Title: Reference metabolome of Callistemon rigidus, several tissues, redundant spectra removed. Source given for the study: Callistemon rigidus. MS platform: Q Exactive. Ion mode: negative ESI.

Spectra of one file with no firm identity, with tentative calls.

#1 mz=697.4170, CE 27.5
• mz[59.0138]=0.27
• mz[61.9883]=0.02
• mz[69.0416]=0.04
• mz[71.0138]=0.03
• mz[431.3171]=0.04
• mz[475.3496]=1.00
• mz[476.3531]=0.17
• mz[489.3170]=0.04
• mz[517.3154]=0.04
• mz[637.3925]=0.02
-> Ion C37H61O12-, likely [M+CH3COO]- of C35H58O10; structure open.

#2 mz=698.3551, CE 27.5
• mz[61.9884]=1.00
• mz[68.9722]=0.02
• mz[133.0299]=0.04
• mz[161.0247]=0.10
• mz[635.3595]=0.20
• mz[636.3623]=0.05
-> Candidate ion formulas, none certain: C38H52NO11-, score 0.77. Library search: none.

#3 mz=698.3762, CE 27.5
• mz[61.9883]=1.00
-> Candidate ion formulas, none certain: C35H56NO13-, score 0.78. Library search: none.

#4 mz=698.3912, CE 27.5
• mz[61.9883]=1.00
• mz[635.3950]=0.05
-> Ion formula probably C39H56NO10-.

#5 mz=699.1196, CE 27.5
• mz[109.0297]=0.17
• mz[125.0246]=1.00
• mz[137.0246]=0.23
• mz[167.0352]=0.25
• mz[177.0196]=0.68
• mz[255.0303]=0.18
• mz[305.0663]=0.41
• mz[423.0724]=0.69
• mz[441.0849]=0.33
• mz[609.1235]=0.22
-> Ion formula probably C32H27O18-.
Assigned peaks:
- 109.0297 C6H5O2-
- 125.0246 C6H5O3-
- 137.0246 C7H5O3-
- 167.0352 C8H7O4-
- 177.0196 C9H5O4-
- 305.0663 C15H13O7-
- 423.0724 C22H15O9-
- 441.0849 C22H17O10-

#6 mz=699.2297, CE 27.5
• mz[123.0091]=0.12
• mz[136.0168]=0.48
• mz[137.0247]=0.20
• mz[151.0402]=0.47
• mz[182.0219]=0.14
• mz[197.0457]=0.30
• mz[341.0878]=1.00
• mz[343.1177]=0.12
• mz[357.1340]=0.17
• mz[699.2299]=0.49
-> Ion C35H39O15-, likely [M-H]- of C35H40O15; structure open.
Assigned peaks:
- 136.0168 C7H4O3-•
- 137.0247 C7H5O3-
- 151.0402 C8H7O3-
- 182.0219 C8H6O5-•
- 197.0457 C9H9O5-
- 341.0878 C15H17O9-
- 357.1340 C20H21O6-
- 699.2299 C35H39O15- (precursor)

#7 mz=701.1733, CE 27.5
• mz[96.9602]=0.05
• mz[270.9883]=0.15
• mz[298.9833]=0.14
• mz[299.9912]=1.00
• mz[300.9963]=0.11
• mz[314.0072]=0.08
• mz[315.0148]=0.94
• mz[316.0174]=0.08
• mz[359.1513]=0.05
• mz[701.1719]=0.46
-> Ion formula probably C33H33O17-.
Assigned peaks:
- 359.1513 C20H23O6-
- 701.1719 C33H33O17- (precursor)

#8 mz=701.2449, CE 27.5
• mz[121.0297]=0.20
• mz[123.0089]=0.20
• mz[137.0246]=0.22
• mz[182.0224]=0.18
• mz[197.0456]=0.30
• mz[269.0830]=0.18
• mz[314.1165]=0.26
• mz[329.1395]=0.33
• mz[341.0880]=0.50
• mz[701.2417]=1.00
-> Candidate ion formulas, none certain: C35H41O15-, score 0.88. Top candidate: [M-H]- of C35H42O15. Assuming C35H41O15-: fragment formulas: 341.0880 C15H17O9-, 329.1395 C19H21O5-, 269.0830 C16H13O4-, 197.0456 C9H9O5-, 137.0246 C7H5O3-, 121.0297 C7H5O2-. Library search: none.

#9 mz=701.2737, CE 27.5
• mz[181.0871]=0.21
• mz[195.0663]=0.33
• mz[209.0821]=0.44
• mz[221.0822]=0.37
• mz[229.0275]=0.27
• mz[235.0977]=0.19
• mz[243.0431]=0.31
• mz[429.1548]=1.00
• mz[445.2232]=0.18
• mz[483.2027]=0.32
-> Ion formula probably C37H46ClO11-.
Assigned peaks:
- 181.0871 C10H13O3-
- 195.0663 C10H11O4-
- 209.0821 C11H13O4-
- 221.0822 C12H13O4-
- 229.0275 C10H10ClO4-
- 235.0977 C13H15O4-
- 243.0431 C11H12ClO4-
- 483.2027 C27H31O8-

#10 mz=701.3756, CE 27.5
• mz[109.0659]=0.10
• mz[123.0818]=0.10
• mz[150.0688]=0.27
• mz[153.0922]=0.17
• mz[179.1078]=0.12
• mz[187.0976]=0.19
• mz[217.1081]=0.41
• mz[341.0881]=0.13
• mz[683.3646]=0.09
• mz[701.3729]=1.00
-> Ion C35H57O14-, likely [M-H]- of C35H58O14; structure open.
Assigned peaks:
- 109.0659 C7H9O-
- 123.0818 C8H11O-
- 150.0688 C9H10O2-•
- 153.0922 C9H13O2-
- 179.1078 C11H15O2-
- 187.0976 C9H15O4-
- 217.1081 C10H17O5-
- 341.0881 C15H17O9-
- 683.3646 C35H55O13- loss of H2O
- 701.3729 C35H57O14- (precursor)

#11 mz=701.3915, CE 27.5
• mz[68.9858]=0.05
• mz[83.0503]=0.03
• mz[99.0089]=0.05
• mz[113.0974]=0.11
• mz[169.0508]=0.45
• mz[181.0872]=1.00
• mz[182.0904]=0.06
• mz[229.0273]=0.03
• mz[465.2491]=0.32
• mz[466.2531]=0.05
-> Low-mass fragments fit 169.0508 C8H9O4-, 113.0974 C7H13O-, 99.0089 C4H3O3-. Formula: undetermined. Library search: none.

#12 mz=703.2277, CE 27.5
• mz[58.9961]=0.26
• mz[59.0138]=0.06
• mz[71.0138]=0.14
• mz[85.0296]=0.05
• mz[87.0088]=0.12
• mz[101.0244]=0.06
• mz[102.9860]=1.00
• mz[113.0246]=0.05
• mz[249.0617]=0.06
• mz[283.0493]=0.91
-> Low-mass fragments fit 101.0244 C4H5O3-, 87.0088 C3H3O3-, 71.0138 C3H3O2-, 59.0138 C2H3O2-. Candidate ion formulas, none certain: C31H43O16S-, score 0.11. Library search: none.

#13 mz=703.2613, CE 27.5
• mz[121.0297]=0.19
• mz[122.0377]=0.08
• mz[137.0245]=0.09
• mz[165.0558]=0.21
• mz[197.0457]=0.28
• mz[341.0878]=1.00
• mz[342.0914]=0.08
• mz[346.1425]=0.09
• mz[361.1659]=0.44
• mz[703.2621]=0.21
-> Ion formula probably C35H43O15-.
Assigned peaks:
- 121.0297 C7H5O2-
- 137.0245 C7H5O3-
- 165.0558 C9H9O3-
- 197.0457 C9H9O5-
- 341.0878 C15H17O9-
- 361.1659 C20H25O6-
- 703.2621 C35H43O15- (precursor)

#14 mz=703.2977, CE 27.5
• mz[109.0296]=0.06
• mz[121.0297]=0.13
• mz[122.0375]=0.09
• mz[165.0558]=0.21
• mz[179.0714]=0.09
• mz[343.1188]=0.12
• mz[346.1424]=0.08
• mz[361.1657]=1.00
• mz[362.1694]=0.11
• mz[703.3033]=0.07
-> Ion formula probably C36H47O14-.
Assigned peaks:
- 109.0296 C6H5O2-
- 121.0297 C7H5O2-
- 165.0558 C9H9O3-
- 179.0714 C10H11O3-
- 343.1188 C19H19O6-
- 361.1657 C20H25O6-
- 703.3033 C36H47O14- (precursor)

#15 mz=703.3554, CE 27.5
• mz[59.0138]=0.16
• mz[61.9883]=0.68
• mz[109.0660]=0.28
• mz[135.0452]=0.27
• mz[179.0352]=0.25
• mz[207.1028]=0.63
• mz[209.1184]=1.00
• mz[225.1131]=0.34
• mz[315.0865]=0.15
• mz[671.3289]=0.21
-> Ion formula probably C34H55O15-.
Assigned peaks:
- 59.0138 C2H3O2-
- 109.0660 C7H9O-
- 135.0452 C8H7O2-
- 179.0352 C9H7O4-
- 207.1028 C12H15O3-
- 209.1184 C12H17O3-
- 225.1131 C12H17O4-
- 671.3289 C33H51O14- loss of CH4O
